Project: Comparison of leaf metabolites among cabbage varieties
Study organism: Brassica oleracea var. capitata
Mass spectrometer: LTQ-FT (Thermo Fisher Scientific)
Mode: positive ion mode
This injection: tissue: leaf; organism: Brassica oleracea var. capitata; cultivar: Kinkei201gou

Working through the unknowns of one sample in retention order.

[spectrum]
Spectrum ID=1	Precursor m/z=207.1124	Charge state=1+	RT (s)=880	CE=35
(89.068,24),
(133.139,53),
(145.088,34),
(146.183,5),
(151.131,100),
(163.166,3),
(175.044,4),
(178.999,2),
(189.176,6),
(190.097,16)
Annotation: Best ion formula, uncertain: C11H15N2O2+. This ion alone may not settle the call. Some main peaks are unassigned, so the spectrum may be mixed.

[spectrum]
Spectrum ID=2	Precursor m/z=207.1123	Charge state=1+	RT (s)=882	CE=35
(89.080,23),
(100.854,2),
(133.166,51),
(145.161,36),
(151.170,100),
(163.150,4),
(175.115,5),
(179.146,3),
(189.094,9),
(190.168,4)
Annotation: Best ion formula, uncertain: C11H15N2O2+. This ion alone may not settle the call. Some main peaks are unassigned, so the spectrum may be mixed.

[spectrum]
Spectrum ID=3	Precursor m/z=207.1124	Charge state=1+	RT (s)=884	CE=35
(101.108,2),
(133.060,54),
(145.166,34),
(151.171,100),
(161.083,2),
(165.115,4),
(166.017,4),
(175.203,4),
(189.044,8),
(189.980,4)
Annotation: Best ion formula, uncertain: C11H15N2O2+. This ion alone may not settle the call. Some main peaks are unassigned, so the spectrum may be mixed.
